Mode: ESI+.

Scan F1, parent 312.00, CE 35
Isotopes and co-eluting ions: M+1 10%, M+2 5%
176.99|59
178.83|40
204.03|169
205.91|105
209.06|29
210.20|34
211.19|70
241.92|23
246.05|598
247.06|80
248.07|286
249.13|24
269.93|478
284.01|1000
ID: Likely inorganic or metal-containing ion. A better scan would help confirm this. Confidence 0.78. RT 1.4 min.

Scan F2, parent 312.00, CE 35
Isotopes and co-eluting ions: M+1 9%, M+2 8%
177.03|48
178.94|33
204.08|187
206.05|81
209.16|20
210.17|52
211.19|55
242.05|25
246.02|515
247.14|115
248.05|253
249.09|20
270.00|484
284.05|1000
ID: Likely inorganic or metal-containing ion. A better scan would help confirm this. Confidence 0.78. RT 1.0 min.

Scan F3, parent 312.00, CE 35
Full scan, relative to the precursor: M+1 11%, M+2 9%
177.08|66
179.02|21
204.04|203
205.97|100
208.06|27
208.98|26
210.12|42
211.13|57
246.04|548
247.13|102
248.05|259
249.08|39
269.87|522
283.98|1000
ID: Likely inorganic or metal-containing ion. A better scan would help confirm this. Confidence 0.78. RT 1.5 min.

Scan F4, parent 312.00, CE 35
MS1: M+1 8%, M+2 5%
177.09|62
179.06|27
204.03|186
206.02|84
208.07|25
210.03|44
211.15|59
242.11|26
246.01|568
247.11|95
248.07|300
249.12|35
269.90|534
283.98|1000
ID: Likely inorganic or metal-containing ion. A better scan would help confirm this. Confidence 0.78. RT 1.0 min.

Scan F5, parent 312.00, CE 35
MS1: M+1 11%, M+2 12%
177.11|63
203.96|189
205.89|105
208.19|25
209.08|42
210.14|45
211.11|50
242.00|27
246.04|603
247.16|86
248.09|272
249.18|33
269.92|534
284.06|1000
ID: Likely inorganic or metal-containing ion. A better scan would help confirm this. Confidence 0.78. RT 1.1 min.

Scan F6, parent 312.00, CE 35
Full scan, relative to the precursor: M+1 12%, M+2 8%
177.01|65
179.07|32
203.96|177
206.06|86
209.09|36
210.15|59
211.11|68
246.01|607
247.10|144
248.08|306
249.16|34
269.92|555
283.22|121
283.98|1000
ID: Likely inorganic or metal-containing ion. A better scan would help confirm this. Confidence 0.78. RT 1.5 min.

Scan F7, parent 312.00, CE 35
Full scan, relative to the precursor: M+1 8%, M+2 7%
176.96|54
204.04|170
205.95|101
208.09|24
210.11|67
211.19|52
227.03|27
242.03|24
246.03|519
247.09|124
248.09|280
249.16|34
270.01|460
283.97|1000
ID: Likely inorganic or metal-containing ion. A better scan would help confirm this. Confidence 0.78. RT 1.1 min.

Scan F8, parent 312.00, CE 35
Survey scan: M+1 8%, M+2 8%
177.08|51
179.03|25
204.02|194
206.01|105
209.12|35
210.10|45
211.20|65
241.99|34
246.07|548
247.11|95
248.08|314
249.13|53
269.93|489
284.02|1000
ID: Likely inorganic or metal-containing ion. A better scan would help confirm this. Confidence 0.78. RT 1.5 min.

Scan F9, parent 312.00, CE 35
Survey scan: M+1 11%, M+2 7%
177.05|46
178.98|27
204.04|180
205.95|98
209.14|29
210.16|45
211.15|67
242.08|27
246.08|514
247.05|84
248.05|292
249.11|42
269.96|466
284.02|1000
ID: Likely inorganic or metal-containing ion. A better scan would help confirm this. Confidence 0.78. RT 1.6 min.

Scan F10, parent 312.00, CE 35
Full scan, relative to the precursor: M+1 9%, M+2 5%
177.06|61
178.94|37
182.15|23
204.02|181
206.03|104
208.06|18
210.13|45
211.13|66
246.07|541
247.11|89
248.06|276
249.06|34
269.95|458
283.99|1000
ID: Likely inorganic or metal-containing ion. A better scan would help confirm this. Confidence 0.78. RT 1.8 min.

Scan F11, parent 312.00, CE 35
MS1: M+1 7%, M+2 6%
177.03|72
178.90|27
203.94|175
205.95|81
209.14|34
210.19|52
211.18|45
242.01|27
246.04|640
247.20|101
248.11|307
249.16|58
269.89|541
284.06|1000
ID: Likely inorganic or metal-containing ion. A better scan would help confirm this. Confidence 0.78. RT 1.4 min.

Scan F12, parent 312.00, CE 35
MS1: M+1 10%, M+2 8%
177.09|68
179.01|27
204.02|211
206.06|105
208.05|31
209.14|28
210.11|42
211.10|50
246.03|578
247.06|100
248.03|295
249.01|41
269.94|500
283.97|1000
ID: Likely inorganic or metal-containing ion. A better scan would help confirm this. Confidence 0.78. RT 1.8 min.

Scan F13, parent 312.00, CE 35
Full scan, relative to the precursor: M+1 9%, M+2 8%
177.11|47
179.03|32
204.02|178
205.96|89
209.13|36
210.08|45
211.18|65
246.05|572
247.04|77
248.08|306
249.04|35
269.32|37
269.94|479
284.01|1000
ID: Likely inorganic or metal-containing ion. A better scan would help confirm this. Confidence 0.78. RT 1.2 min.

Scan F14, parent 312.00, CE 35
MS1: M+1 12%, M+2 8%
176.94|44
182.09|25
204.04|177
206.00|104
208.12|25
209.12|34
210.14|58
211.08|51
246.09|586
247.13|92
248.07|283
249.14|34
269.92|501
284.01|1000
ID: Likely inorganic or metal-containing ion. A better scan would help confirm this. Confidence 0.78. RT 1.2 min.

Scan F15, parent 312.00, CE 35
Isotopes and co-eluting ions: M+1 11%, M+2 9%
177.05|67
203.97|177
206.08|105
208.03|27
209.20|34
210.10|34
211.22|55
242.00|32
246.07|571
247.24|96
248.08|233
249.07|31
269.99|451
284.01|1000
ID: Likely inorganic or metal-containing ion. A better scan would help confirm this. Confidence 0.78. RT 1.1 min.

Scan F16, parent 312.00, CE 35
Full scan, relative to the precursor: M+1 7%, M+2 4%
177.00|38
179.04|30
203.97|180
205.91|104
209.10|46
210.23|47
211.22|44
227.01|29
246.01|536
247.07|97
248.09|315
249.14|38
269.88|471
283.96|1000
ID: Likely inorganic or metal-containing ion. A better scan would help confirm this. Confidence 0.78. RT 1.3 min.

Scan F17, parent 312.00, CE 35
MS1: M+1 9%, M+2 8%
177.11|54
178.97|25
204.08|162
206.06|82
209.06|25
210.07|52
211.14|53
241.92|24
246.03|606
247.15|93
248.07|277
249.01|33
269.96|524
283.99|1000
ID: Likely inorganic or metal-containing ion. A better scan would help confirm this. Confidence 0.78. RT 1.6 min.

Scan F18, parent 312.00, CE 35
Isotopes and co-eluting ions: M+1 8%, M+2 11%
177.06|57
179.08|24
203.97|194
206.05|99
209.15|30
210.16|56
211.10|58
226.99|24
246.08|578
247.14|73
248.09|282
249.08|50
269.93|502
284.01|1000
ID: Likely inorganic or metal-containing ion. A better scan would help confirm this. Confidence 0.78. RT 1.1 min.

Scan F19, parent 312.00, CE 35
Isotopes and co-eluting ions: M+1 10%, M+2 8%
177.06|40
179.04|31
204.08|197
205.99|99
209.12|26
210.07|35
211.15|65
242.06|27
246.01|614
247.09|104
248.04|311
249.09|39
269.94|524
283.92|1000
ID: Likely inorganic or metal-containing ion. A better scan would help confirm this. Confidence 0.78. RT 1.0 min.

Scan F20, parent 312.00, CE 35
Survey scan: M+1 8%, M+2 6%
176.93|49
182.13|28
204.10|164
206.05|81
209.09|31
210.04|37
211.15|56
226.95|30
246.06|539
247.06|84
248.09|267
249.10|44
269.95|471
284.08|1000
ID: Likely inorganic or metal-containing ion. A better scan would help confirm this. Confidence 0.78. RT 1.7 min.

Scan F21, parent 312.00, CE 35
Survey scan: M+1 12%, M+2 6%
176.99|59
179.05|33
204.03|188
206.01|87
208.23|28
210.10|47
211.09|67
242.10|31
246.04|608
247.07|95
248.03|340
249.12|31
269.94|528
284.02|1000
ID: Likely inorganic or metal-containing ion. A better scan would help confirm this. Confidence 0.78. RT 1.7 min.

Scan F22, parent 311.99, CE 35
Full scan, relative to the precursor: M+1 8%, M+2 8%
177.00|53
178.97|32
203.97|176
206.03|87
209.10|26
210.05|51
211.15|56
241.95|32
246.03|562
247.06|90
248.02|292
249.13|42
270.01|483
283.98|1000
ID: Likely inorganic or metal-containing ion. A better scan would help confirm this. Confidence 0.78. RT 1.2 min.

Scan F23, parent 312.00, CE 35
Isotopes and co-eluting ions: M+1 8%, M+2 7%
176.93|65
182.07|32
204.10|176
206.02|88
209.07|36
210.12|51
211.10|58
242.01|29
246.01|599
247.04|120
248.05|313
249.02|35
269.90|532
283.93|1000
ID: Likely inorganic or metal-containing ion. A better scan would help confirm this. Confidence 0.78. RT 1.6 min.

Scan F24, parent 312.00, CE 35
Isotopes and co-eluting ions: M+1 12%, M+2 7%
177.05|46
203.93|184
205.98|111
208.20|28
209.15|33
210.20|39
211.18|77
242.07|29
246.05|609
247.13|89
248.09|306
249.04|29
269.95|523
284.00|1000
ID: Likely inorganic or metal-containing ion. A better scan would help confirm this. Confidence 0.78. RT 1.2 min.

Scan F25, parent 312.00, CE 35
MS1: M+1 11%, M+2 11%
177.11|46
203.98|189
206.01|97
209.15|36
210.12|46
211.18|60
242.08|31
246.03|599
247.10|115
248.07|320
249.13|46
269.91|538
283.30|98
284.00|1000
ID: Likely inorganic or metal-containing ion. A better scan would help confirm this. Confidence 0.78. RT 1.3 min.

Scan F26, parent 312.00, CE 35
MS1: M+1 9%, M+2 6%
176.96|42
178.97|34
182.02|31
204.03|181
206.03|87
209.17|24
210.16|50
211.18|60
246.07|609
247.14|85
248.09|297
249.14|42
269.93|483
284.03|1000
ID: Likely inorganic or metal-containing ion. A better scan would help confirm this. Confidence 0.78. RT 1.5 min.

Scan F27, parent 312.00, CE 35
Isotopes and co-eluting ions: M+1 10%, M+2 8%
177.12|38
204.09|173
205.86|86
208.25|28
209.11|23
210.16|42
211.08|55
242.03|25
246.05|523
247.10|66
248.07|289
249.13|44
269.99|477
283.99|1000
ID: Likely inorganic or metal-containing ion. A better scan would help confirm this. Confidence 0.78. RT 1.4 min.

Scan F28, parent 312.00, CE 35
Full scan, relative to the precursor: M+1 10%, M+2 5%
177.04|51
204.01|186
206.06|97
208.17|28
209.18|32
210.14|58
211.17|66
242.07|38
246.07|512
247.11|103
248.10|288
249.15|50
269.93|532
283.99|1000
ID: Likely inorganic or metal-containing ion. A better scan would help confirm this. Confidence 0.78. RT 1.8 min.

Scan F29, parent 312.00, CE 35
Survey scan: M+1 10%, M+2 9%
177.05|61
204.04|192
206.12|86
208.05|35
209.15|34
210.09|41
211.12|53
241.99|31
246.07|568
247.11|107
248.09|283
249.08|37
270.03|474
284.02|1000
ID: Likely inorganic or metal-containing ion. A better scan would help confirm this. Confidence 0.78. RT 1.7 min.

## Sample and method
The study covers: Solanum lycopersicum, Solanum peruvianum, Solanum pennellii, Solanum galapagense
Mass spectrometer: LTQ-FT (Thermo Fisher Scientific)
This injection: tissue: fruit; cultivar: LA1408; organism: Solanum galapagense
Project: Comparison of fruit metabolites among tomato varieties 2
